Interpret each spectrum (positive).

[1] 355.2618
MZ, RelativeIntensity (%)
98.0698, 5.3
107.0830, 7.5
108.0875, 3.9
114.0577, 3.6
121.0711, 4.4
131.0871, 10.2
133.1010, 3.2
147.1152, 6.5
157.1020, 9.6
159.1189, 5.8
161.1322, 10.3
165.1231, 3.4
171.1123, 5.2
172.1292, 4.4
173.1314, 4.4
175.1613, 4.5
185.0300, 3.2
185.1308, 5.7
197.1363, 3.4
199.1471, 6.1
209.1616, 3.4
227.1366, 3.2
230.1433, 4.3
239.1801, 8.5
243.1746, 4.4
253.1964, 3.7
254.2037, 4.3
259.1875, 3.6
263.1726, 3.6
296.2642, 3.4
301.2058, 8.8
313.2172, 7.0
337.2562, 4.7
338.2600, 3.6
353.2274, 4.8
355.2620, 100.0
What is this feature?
Best ion formula, uncertain: C24H35O2+. RT = 285 s

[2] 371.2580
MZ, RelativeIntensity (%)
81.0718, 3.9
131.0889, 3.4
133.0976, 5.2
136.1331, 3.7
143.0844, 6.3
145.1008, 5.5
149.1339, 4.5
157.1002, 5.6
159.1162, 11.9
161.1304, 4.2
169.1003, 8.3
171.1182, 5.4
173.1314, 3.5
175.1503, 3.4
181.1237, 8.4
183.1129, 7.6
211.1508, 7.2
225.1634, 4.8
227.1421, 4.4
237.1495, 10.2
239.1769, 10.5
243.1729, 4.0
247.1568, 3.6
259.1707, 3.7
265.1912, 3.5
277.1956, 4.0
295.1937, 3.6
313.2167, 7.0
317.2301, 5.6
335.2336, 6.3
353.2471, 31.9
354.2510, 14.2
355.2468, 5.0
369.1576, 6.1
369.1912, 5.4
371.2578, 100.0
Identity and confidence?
The ion is C24H35O3+. RT = 282 s

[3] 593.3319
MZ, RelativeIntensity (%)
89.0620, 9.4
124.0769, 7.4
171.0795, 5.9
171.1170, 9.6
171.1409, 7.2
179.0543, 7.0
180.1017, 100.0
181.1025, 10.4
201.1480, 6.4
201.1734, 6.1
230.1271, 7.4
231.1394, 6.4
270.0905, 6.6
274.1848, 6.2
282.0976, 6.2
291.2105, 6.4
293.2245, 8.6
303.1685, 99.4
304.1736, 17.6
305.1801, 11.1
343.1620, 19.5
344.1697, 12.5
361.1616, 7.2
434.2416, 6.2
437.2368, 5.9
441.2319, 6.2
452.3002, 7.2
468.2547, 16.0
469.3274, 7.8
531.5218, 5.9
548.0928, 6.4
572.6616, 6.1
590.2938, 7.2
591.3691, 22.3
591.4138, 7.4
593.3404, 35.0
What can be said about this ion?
Likely formula C33H44N4O6 ([M+H]+, ion C33H45N4O6+). Likely class: Tetrapyrroles and derivatives. Estimated probability 0.89. RT = 288 s.
Peak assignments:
  171.0795: C12H11O+
  171.1170: C13H15+
  179.0543: C6H11O6+
  180.1017: C10H14NO2+
  201.1480: C11H21O3+
  230.1271: C13H16N3O+
  270.0905: C19H12NO+
  282.0976: C13H16NO6+
  291.2105: C22H27+
  293.2245: C22H29+
  303.1685: C17H23N2O3+
  305.1801: C12H25N4O5+
  344.1697: C14H24N4O6+•
  434.2416: C26H32N3O3+
  437.2368: C21H33N4O6+
  469.3274: C30H45O4+
Structure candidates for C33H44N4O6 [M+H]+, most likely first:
  Urobilinogen, CCC1=C(C)C(Cc2[nH]c(Cc3[nH]c(CC4NC(=O)C(C)=C4CC)c(C)c3CCC(=O)O)c(CCC(=O)O)c2C)NC1=O (0.47)
  CCC1=C(C)C(Cc2[nH]c(Cc3[nH]c(CC4NC(=O)C(CC)=C4C)c(C)c3CCC(=O)O)c(CCC(=O)O)c2C)NC1=O (0.05)
  CCC1=C(C)C(Cc2[nH]c(Cc3[nH]c(C=C4NC(=O)C(C)C4CC)c(C)c3CCC(=O)O)c(CCC(=O)O)c2C)NC1=O (0.04)
  something else (0.44)

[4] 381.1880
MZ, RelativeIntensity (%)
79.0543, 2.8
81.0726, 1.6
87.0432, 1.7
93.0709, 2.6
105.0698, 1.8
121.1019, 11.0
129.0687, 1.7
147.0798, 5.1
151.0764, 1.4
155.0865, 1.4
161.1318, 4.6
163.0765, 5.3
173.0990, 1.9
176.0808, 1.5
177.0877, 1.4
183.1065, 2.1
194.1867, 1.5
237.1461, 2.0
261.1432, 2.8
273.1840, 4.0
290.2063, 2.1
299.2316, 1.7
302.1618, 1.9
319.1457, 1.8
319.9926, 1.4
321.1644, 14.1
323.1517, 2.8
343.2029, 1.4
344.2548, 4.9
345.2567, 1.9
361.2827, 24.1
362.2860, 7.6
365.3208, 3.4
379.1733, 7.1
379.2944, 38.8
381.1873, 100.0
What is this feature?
Likely formula C18H30O7 ([M+Na]+, ion C18H30NaO7+). RT = 283 s

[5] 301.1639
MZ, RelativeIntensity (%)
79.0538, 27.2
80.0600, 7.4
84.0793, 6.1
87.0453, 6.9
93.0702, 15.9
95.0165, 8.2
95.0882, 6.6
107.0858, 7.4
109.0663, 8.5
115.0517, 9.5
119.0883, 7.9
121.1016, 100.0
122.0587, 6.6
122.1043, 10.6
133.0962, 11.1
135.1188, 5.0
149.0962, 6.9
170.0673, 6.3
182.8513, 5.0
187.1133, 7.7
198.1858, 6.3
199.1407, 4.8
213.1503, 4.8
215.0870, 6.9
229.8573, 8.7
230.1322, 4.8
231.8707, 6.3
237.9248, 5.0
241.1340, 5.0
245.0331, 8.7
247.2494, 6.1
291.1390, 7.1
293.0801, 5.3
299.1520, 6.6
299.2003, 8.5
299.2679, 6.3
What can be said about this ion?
Best ion formula, uncertain: C15H25O6+. Estimated probability 0.80. RT = 281 s.
Peak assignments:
  79.0538: C6H7+
  93.0702: C7H9+
  107.0858: C8H11+
  121.1016: C9H13+
  149.0962: C10H13O+
Structure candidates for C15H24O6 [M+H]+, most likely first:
  trimethyl 1,3,5-trimethylcyclohexane-1,3,5-tricarboxylate, COC(=O)C1(C)CC(C)(C(=O)OC)CC(C)(C(=O)OC)C1 (0.05)
  methyl (E)-6,8-diacetyloxy-2-methylnon-2-enoate, COC(=O)C(C)=CCCC(CC(C)OC(C)=O)OC(C)=O (0.04)
  trimethyl 1-methyloct-7-ene-1,4,7-tricarboxylate, C=C(CCC(CCC(C)C(=O)OC)C(=O)OC)C(=O)OC (0.03)
  something else (0.88)

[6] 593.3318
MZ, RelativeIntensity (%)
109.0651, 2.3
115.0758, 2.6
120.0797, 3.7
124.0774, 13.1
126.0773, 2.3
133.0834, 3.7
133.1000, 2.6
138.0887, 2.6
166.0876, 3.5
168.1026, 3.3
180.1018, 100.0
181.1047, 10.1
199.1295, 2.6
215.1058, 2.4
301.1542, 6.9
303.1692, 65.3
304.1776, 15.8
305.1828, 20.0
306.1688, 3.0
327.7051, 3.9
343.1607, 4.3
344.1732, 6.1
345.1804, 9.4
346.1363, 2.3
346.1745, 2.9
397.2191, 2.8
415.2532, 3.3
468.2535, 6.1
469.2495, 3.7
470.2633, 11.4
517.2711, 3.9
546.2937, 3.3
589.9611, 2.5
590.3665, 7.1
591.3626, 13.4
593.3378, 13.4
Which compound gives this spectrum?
Tentatively Urobilinogen, CCC1=C(C)C(Cc2[nH]c(Cc3[nH]c(CC4NC(=O)C(C)=C4CC)c(C)c3CCC(=O)O)c(CCC(=O)O)c2C)NC1=O (C33H44N4O6, [M+H]+). Likely class: Tetrapyrroles and derivatives. Estimated probability 0.62. RT = 289 s.
Peak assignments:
  180.1018: C10H14NO2+
  301.1542: C17H21N2O3+
  303.1692: C17H23N2O3+
  304.1776: C17H24N2O3+•
  343.1607: C14H23N4O6+
  344.1732: C22H22N3O+
  345.1804: C19H25N2O4+
  468.2535: C31H34NO3+
  470.2633: C26H36N3O5+
  593.3378: precursor
Structure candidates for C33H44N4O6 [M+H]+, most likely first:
  Urobilinogen, CCC1=C(C)C(Cc2[nH]c(Cc3[nH]c(CC4NC(=O)C(C)=C4CC)c(C)c3CCC(=O)O)c(CCC(=O)O)c2C)NC1=O (0.62)
  CCC1=C(C)C(Cc2[nH]c(Cc3[nH]c(CC4NC(=O)C(CC)=C4C)c(C)c3CCC(=O)O)c(CCC(=O)O)c2C)NC1=O (0.06)
  something else (0.32)

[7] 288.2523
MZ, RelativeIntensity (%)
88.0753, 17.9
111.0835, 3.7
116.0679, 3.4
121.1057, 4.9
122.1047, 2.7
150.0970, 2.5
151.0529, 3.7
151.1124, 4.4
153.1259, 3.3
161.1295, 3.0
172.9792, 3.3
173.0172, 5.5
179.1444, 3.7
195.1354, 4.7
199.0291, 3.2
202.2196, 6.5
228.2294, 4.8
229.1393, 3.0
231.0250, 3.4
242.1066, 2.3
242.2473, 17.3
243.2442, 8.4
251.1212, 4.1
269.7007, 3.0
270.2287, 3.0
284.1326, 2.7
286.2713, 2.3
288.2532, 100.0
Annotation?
Likely formula C16H33NO3 ([M+H]+, ion C16H34NO3+). RT = 290 s

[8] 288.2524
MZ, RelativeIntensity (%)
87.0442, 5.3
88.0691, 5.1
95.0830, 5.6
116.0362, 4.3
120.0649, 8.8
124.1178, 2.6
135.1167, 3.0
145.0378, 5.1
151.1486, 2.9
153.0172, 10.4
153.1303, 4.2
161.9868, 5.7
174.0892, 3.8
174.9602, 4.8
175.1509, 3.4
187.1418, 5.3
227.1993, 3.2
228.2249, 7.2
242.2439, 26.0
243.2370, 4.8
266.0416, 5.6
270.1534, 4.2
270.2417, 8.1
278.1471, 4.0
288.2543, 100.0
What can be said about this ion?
Best ion formula, uncertain: C16H34NO3+. RT = 289 s

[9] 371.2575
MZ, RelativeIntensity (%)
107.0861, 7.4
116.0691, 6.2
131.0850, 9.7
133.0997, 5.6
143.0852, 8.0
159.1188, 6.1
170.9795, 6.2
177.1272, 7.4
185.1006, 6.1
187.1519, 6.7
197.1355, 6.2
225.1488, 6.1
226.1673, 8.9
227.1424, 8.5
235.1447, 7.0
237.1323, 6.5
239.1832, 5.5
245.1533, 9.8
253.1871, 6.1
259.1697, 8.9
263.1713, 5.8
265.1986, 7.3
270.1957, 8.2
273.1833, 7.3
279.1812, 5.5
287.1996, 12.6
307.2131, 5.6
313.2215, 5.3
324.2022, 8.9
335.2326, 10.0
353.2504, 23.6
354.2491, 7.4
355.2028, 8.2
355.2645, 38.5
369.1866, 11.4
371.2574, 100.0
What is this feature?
Best ion formula, uncertain: C24H35O3+. RT = 283 s

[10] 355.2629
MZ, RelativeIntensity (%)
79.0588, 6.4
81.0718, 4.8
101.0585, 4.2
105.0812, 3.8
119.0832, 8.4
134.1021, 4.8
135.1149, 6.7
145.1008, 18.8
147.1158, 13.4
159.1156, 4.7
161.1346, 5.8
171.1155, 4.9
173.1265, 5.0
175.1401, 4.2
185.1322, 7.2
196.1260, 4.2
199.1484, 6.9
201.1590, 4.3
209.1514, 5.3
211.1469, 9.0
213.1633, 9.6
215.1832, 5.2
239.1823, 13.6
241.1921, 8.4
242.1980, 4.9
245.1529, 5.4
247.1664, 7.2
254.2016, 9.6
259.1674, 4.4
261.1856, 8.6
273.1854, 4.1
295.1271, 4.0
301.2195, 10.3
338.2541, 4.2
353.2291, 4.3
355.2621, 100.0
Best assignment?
The ion is C24H35O2+. RT = 284 s

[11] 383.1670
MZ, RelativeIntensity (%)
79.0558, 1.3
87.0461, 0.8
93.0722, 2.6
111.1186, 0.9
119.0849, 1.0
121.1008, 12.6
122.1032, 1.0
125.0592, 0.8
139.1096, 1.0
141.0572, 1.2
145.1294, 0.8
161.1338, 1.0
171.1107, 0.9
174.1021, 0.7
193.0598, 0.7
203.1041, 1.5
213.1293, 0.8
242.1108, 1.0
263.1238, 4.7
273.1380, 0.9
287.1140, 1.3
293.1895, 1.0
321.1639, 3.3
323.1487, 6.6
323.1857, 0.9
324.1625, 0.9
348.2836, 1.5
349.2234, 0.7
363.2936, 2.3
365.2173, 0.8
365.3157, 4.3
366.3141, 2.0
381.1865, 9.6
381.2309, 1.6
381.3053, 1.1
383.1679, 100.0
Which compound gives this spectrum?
Best ion formula, uncertain: C17H28NaO8+. RT = 281 s

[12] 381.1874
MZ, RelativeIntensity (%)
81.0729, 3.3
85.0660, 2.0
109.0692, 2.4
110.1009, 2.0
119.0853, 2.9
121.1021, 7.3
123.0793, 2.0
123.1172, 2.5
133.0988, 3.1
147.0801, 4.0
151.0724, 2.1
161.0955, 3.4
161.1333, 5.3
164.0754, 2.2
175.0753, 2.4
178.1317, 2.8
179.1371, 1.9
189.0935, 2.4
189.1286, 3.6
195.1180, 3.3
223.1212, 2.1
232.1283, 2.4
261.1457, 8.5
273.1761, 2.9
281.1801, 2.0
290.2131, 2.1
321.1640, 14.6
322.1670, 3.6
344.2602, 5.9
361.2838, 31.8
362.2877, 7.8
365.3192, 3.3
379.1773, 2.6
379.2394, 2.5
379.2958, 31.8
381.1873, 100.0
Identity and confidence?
Best ion formula, uncertain: C18H30NaO7+. This scan alone may not settle the call. RT = 285 s

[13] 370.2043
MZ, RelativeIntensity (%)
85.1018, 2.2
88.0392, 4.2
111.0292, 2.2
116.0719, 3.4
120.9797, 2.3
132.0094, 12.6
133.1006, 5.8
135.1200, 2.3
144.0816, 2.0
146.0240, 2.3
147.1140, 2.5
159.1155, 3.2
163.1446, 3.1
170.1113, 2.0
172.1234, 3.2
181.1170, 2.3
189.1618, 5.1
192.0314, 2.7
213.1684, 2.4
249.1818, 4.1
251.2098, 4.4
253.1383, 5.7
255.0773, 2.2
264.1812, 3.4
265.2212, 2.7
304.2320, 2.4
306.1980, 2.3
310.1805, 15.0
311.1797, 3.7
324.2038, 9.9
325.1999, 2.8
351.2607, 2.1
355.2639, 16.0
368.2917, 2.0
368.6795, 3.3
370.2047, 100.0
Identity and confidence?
Best ion formula, uncertain: C19H32NO4S+. This scan alone may not settle the call. RT = 286 s

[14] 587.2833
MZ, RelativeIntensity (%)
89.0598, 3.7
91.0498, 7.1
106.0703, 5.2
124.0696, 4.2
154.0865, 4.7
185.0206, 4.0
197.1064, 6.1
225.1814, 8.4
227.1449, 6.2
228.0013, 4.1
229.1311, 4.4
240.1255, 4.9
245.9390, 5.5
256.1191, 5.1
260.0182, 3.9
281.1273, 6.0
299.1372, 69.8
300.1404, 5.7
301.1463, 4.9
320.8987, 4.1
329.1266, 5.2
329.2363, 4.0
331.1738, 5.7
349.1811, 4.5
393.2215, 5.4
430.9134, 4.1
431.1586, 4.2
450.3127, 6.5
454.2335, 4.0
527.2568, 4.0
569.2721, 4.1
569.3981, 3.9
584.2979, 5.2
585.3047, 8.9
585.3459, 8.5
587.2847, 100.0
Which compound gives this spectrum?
Best ion formula, uncertain: C33H39N4O6+. Likely class: Tetrapyrroles and derivatives. This scan alone may not settle the call. Estimated probability 0.81. RT = 288 s.
Peak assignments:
  91.0498: C2H7N2O2+
  154.0865: C8H12NO2+
  197.1064: C13H13N2+
  281.1273: C17H17N2O2+
  299.1372: C17H19N2O3+
  329.1266: C21H17N2O2+
  331.1738: C17H23N4O3+
  393.2215: C29H29O+
  431.1586: C25H23N2O5+
  569.2721: C33H37N4O5+ (loss of H2O)
  587.2847: precursor
Structure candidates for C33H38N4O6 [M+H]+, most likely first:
  CC=C1C(=Cc2[nH]c(C=c3[nH]c(=CC4=NC(=O)C(CC)=C4C)c(C)c3CCC(=O)O)c(CCC(=O)O)c2C)N=C(O)C1C (0.15)
  C=Cc1c(CC2=NC(=O)C(CCC(=O)O)=C2C)[nH]c(Cc2[nH]c(CC3=NC(=O)C(CCC(=O)O)=C3C)c(C)c2CC)c1C (0.03)
  something else (0.82)

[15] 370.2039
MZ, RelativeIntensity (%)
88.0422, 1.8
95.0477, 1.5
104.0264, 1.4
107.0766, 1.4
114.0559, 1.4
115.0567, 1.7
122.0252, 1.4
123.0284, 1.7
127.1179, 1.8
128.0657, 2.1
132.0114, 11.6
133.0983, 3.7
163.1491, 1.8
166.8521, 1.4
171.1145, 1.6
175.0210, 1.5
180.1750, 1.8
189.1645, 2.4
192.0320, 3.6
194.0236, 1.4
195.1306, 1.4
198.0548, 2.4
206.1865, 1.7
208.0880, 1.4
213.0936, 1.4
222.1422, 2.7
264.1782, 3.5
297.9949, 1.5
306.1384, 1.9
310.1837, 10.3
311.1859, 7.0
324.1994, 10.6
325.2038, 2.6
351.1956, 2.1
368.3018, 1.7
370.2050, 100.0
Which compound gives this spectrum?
Best ion formula, uncertain: C19H32NO4S+. This scan alone may not settle the call. RT = 288 s

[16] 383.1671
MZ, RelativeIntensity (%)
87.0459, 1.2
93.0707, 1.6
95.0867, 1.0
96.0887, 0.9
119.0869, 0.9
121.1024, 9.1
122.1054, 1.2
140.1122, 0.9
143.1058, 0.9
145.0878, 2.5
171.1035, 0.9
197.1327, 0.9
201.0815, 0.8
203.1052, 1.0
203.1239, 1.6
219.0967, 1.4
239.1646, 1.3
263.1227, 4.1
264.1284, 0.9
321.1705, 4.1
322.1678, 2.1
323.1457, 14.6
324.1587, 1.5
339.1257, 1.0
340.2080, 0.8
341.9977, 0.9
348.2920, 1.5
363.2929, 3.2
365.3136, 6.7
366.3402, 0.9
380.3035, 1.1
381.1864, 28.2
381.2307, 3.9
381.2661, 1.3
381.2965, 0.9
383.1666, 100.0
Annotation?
Best ion formula, uncertain: C17H28NaO8+. This scan alone may not settle the call. RT = 282 s

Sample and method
Source: Homo sapiens
Acquired on: maXis impact HD
Method: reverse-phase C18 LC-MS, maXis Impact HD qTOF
Material: stool (fecal swab)
Extract: 90% ethanol-water
Study: American Gut Phase 1 - Metabolomics
